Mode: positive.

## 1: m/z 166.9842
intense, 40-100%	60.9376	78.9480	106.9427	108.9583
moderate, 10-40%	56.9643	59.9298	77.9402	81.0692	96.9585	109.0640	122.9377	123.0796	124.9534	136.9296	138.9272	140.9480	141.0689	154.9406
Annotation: Reads as inorganic or metal-containing ion. tR 16.8 min.

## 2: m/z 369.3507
intense, 40-100%	73.0462	81.0693 [C6H9+]	91.0566	95.0848 [C7H11+]	107.0517	109.1003 [C8H13+]	135.1160 [C10H15+]	147.1160 [C11H15+]	285.0083
moderate, 10-40%	57.0695 [C4H9+]	69.0694 [C5H9+]	83.0849 [C6H11+]	93.0693 [C7H9+]	107.0846 [C8H11+]	136.1191	148.1190	161.1315 [C12H17+]	162.1345
Annotation: Ion formula C27H45+; adduct and structure open. A better scan would help confirm this. tR 16.8 min.

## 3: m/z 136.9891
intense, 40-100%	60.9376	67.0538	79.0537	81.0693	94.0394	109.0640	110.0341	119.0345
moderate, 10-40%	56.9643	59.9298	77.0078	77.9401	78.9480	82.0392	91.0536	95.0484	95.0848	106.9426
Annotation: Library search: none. No confident formula. tR 16.9 min.

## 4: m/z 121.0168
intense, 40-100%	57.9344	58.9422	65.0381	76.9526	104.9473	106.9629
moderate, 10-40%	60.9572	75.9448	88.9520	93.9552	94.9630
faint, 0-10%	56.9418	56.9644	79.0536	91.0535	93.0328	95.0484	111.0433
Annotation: Reads as inorganic or metal-containing ion. tR 16.9 min.

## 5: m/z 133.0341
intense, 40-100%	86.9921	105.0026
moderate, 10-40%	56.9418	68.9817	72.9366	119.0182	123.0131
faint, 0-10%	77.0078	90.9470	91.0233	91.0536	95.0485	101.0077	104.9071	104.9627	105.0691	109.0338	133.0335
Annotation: Probably not a sample metabolite as such: magnesium adduct ion, MgC3H9O4+. tR 16.9 min.

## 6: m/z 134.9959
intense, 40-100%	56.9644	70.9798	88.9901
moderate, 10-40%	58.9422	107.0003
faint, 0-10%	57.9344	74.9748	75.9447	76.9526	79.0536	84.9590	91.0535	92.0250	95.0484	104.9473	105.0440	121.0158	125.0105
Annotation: Probably not a sample metabolite as such: calcium adduct ion, CaC2H7O4+. tR 16.9 min.

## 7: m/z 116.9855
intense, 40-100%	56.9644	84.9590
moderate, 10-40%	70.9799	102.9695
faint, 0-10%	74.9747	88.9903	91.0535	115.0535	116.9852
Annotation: Reads as inorganic or metal-containing ion. tR 16.9 min.

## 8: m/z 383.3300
intense, 40-100%	383.3294 [C27H43O+ precursor]
moderate, 10-40%	57.0694 [C4H9+]	81.0690 [C6H9+]	95.0847 [C7H11+]
faint, 0-10%	67.0535 [C5H7+]	69.0694 [C5H9+]	71.0847 [C5H11+]	83.0846 [C6H11+]	93.0690 [C7H9+]	107.0484 [C7H7O+]	107.0845 [C8H11+]	109.1003 [C8H13+]	135.1158 [C10H15+]	157.1002 [C12H13+]	163.1471 [C12H19+]	175.1104 [C12H15O+]	247.2411 [C18H31+]	327.0765
Annotation: [M+H]+ of C27H42O; a weak lead is 3,5-cholestadien-7-one, CC(C)CCCC(C)C1CCC2C3C(=O)C=C4C=CCCC4(C)C3CCC12C or something close to it. Likely class: Steroids and steroid derivatives. tR 16.9 min.
Possible structures for C27H42O [M+H]+ (probability): 3,5-cholestadien-7-one, CC(C)CCCC(C)C1CCC2C3C(=O)C=C4C=CCCC4(C)C3CCC12C (0.41); CC(C)CCCC(C)C1CCC2C3=CC=C4CC(=O)CCC4(C)C3CCC21C (0.20); CC(C)CCCC(C)C1CCC2C3=CC(=O)C4CC=CCC4(C)C3CCC21C (0.06); not listed (0.33)

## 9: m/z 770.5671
intense, 40-100%	184.0724 [C5H15NO4P+]	631.5551
moderate, 10-40%	57.0696 [C4H9+]	67.0537 [C5H7+]	70.0646 [C4H8N+]	71.0849 [C5H11+]	79.0535 [C6H7+]	81.0690 [C6H9+]	86.0957 [C5H12N+]	93.0692 [C7H9+]	95.0849 [C7H11+]	109.1008 [C8H13+]	110.0705	121.1003 [C9H13+]	185.0761
faint, 0-10%	55.0538 [C4H7+]	69.0694 [C5H9+]	83.0852 [C6H11+]
Annotation: Best ion formula, uncertain: C43H81NO8P+. Likely class: Glycerophospholipids. tR 16.9 min.

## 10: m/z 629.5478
intense, 40-100%	57.0696 [C4H9+]	67.0538 [C5H7+]	71.0851 [C5H11+]	79.0538 [C6H7+]	81.0694 [C6H9+]	85.1007 [C6H13+]	93.0694 [C7H9+]	95.0850 [C7H11+]	109.1006 [C8H13+]	629.5482 [C41H73O4+ precursor]
moderate, 10-40%	55.0540 [C4H7+]	69.0695 [C5H9+]	83.0850 [C6H11+]	91.0537 [C7H7+]	97.1006 [C7H13+]	107.0850 [C8H11+]	121.1006 [C9H13+]	163.1476 [C12H19+]
Annotation: Best ion formula, uncertain: C41H73O4+. tR 16.9 min.

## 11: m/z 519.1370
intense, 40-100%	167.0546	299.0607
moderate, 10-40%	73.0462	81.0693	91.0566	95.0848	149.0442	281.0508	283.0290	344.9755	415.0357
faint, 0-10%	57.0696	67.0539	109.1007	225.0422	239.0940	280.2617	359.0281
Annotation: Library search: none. No confident formula. By mass alone: 109.1007 C8H13+, 95.0848 C7H11+, 81.0693 C6H9+, 67.0539 C5H7+, 57.0696 C4H9+. tR 16.9 min.

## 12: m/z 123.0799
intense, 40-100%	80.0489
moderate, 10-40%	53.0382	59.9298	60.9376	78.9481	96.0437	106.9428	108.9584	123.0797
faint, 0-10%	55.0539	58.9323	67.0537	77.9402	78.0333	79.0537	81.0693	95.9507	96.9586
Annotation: Likely formula C8H10O ([M+H]+, ion C8H11O+). Some main peaks are unassigned, so the spectrum may be mixed. tR 16.9 min.

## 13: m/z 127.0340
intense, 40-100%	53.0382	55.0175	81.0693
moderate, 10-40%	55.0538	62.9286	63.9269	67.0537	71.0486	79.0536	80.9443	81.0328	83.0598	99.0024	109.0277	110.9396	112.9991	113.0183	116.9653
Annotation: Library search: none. No confident formula. Mass differences fit C2H4 to 99.0024. By mass alone: 71.0486 C4H7O+, 53.0382 C4H5+. tR 16.9 min.

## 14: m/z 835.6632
intense, 40-100%	184.0726
moderate, 10-40%	86.0957 [C5H12N+]	146.9810 [C2H5NaO4P+]
faint, 0-10%	57.0694	60.0803	67.0537	71.0724	81.0693	93.0692	95.0847	98.9834	104.1063	124.9991	207.9980	652.5981 [C44H78NO2+]	776.5896
Annotation: Best ion formula, uncertain: C47H93N2NaO6P+. tR 16.9 min.

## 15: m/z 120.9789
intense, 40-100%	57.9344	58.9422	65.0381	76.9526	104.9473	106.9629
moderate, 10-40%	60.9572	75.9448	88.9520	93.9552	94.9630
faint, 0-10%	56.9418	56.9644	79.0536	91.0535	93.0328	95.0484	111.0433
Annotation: Reads as inorganic or metal-containing ion. tR 16.9 min.

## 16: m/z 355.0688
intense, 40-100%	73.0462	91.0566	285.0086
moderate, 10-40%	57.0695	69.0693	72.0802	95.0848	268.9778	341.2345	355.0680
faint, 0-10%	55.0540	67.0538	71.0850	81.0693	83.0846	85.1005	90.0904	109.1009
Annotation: Reads as metal adduct ion. tR 16.9 min.

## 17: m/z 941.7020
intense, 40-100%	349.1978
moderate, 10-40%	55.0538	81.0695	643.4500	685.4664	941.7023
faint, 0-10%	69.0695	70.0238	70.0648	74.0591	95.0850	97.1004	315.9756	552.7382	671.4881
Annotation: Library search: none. No confident formula. By mass alone: 97.1004 C7H13+, 95.0850 C7H11+, 81.0695 C6H9+, 74.0591 C3H8NO+, 70.0648 C4H8N+, 69.0695 C5H9+, 55.0538 C4H7+. tR 16.9 min.

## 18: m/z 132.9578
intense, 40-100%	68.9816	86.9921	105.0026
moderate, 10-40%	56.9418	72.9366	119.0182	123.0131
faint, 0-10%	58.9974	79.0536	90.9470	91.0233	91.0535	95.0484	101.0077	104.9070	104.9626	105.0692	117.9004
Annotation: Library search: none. No confident formula. Mass differences fit C2H4O2 to 72.9366. tR 16.9 min.

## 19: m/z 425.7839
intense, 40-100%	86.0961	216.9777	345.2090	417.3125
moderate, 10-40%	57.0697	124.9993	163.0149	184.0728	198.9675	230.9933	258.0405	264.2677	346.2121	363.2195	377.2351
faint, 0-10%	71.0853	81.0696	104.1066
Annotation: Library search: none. No confident formula. By mass alone: 104.1066 C5H14NO+, 86.0961 C5H12N+, 81.0696 C6H9+, 71.0853 C5H11+, 57.0697 C4H9+. tR 16.9 min.

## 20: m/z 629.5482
intense, 40-100%	57.0694 [C4H9+]	67.0537 [C5H7+]	69.0693 [C5H9+]	71.0849 [C5H11+]	79.0536 [C6H7+]	81.0692 [C6H9+]	85.1005 [C6H13+]	93.0691 [C7H9+]	95.0848 [C7H11+]	109.1004 [C8H13+]
moderate, 10-40%	55.0538 [C4H7+]	83.0849 [C6H11+]	94.0726	96.0881	97.1004 [C7H13+]	107.0847 [C8H11+]	121.1003 [C9H13+]	264.2675
Annotation: Best ion formula, uncertain: C41H73O4+. tR 16.9 min.

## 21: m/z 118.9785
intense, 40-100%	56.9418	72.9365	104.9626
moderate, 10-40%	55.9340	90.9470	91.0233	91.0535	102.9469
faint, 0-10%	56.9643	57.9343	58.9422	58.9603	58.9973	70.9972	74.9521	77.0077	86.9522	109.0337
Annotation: Reads as inorganic or metal-containing ion. tR 17.0 min.

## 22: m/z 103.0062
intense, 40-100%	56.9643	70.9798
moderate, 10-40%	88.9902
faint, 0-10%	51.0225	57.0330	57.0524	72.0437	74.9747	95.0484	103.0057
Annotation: Probably not a sample metabolite as such: calcium adduct ion, CaC2H7O2+. tR 17.0 min.

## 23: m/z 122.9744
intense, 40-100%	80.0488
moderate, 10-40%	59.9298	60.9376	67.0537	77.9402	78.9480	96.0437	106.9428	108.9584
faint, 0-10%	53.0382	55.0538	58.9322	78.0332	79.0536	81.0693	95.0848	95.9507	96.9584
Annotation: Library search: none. No confident formula. tR 17.0 min.

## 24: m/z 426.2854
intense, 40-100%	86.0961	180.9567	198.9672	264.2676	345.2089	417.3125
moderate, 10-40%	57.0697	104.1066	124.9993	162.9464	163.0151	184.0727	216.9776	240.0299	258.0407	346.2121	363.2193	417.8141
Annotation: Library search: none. No confident formula. By mass alone: 104.1066 C5H14NO+, 86.0961 C5H12N+, 57.0697 C4H9+. tR 17.0 min.

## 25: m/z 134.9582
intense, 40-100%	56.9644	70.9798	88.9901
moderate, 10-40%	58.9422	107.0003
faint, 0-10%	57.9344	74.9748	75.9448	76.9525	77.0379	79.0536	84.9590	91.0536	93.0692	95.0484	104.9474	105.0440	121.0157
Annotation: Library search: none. No confident formula. tR 17.0 min.

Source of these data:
MS platform: Orbitrap Fusion Lumos
Method: C18 HSS T3, positive mode
Run type: blank
Study: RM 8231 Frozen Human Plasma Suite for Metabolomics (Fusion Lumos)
